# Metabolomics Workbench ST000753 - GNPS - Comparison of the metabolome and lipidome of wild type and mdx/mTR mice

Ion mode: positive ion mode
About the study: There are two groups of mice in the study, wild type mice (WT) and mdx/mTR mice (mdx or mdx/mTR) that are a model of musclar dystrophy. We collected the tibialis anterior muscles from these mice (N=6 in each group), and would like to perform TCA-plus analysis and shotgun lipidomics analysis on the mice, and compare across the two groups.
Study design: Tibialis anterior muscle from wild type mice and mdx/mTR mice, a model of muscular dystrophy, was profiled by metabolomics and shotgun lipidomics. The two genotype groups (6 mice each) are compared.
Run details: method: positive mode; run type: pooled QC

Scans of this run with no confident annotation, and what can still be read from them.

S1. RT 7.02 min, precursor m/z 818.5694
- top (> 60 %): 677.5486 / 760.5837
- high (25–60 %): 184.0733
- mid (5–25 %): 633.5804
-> Ion formula probably C47H81NO8P+.

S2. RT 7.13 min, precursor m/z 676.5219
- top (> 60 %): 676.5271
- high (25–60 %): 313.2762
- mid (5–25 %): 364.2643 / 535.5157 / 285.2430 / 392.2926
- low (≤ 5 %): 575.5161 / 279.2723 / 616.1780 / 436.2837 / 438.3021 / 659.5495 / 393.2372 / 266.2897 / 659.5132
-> A weak lead: PE O-32:1, C37H74NO7P, [M+H]+.
Peaks:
- 676.5271: C37H75NO7P+ (precursor)
- 575.5161: C34H72O4P+
- 436.2837: C21H43NO6P+
- 392.2926: C20H43NO4P+
- 364.2643: C25H34NO+
- 313.2762: C22H35N+•
- 285.2430: C17H33O3+

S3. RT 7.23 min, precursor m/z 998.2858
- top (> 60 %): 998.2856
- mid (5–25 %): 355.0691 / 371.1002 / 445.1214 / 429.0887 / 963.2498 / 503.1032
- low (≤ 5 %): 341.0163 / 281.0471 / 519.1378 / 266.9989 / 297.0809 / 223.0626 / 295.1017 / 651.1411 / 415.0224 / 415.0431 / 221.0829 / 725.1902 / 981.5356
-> Reads as siloxane background ion.

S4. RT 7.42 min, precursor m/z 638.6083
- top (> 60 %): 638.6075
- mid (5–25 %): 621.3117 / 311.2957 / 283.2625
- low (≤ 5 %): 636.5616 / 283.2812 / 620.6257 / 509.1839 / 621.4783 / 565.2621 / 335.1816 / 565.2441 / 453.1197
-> Ion formula probably C40H80NO4+.
Peaks:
- 638.6075: C40H80NO4+ (precursor)
- 311.2957: C20H39O2+
- 283.2625: C18H35O2+

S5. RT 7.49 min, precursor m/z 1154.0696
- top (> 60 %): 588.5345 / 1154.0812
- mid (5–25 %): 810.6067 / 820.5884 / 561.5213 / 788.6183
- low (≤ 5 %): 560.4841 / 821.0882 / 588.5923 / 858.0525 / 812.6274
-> Ion formula probably C72H142N2NaO6+. Another ion of the same compound would help confirm this.

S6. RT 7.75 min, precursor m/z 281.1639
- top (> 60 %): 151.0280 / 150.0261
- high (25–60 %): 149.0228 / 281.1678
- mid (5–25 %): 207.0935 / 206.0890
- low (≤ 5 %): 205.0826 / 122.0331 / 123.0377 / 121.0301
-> Ion formula probably C16H23O4+. The selected precursor is its M+2 isotope peak.

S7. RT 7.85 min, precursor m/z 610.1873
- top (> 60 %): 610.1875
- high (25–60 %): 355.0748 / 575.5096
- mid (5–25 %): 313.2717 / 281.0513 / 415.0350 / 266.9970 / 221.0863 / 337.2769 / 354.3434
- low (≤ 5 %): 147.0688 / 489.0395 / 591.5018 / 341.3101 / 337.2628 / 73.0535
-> Reads as siloxane background ion.

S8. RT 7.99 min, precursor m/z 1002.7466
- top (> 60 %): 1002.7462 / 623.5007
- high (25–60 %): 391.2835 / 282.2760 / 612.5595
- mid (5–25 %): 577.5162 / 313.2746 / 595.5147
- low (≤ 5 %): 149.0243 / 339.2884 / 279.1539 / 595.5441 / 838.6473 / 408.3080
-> Ion formula probably C59H105NO9P+. Another ion of the same compound would help confirm this.
Peaks:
- 1002.7462: C59H105NO9P+ (precursor)
- 838.6473: C52H89NO5P+
- 595.5441: C41H71O2+
- 577.5162: C37H69O4+
- 391.2835: C24H39O4+
- 339.2884: C21H39O3+
- 313.2746: C19H37O3+
- 149.0243: C8H5O3+

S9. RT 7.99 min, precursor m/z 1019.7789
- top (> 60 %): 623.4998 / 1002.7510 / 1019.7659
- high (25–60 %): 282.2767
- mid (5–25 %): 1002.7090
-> Likely formula C59H104NO9P ([M+NH4]+, ion C59H108N2O9P+).
Peaks:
- 1002.7510: C59H105NO9P+ (loss of NH3)

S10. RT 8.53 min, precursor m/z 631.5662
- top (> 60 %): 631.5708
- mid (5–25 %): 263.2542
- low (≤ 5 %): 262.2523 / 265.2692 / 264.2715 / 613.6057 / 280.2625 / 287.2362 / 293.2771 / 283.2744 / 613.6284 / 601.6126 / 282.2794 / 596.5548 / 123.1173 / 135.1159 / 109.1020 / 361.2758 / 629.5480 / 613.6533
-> Small ions: 123.1173 C9H15+, 109.1020 C8H13+.

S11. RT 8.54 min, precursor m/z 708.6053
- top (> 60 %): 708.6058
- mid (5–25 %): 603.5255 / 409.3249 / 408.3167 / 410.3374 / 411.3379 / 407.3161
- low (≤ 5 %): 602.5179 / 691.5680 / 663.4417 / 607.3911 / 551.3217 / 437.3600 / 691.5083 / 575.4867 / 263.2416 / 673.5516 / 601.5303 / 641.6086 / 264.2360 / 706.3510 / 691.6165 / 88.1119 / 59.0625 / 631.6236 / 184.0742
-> Ion formula probably C43H80NO6+. Likely class: Glycerolipids. The selected precursor is its M+2 isotope peak.

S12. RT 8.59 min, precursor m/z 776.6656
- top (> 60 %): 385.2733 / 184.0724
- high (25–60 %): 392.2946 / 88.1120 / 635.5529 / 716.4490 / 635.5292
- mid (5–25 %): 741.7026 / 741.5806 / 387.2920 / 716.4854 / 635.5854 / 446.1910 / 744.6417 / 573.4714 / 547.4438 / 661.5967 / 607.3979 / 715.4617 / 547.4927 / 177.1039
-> Mass differences fit CH4O to 744.6417. Small ions: 88.1120 C5H14N+.

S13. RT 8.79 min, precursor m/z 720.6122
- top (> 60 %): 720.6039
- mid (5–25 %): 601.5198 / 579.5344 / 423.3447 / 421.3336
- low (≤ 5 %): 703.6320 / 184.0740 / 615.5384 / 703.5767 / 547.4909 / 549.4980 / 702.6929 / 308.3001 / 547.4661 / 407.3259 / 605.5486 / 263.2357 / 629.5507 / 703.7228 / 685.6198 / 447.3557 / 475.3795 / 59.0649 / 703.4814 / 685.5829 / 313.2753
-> Candidate ion formulas, none certain: C44H82NO6+ (75% of fragment height). Top candidate: [M+NH4]+ of C44H78O6. If C44H82NO6+: main product ions: 629.5507 C41H73O4+, 605.5486 C39H73O4+, 601.5198 C39H69O4+, 579.5344 C37H71O4+, 547.4909 C32H67O6+, 423.3447 C26H47O4+, 421.3336 C26H45O4+, 263.2357 C18H31O+.

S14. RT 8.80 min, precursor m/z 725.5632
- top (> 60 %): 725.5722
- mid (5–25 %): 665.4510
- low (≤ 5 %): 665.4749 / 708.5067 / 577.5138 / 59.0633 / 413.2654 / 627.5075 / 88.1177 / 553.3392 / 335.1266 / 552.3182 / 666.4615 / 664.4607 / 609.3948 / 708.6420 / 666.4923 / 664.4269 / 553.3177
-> Ion formula probably C44H78NaO6+. Another ion of the same compound would help confirm this.

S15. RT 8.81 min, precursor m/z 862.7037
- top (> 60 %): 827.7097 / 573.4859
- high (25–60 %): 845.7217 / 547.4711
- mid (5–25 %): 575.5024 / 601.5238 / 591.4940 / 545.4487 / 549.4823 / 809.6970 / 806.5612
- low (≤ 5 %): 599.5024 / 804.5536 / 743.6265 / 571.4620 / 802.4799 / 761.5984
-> Ion formula probably C50H97NNaO8+. Another ion of the same compound would help confirm this.

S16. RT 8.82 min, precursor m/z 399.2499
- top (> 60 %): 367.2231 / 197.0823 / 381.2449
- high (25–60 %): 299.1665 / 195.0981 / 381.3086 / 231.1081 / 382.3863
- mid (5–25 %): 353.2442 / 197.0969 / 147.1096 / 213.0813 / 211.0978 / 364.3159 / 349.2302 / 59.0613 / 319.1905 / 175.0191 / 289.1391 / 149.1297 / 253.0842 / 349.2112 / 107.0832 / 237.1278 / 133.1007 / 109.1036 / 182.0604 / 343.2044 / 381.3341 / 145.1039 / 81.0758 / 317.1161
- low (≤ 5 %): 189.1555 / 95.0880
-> Mass differences fit CH4O to 367.2231, CH2O2 to 353.2442. Small ions: 133.1007 C10H13+, 59.0613 C2H7N2+.
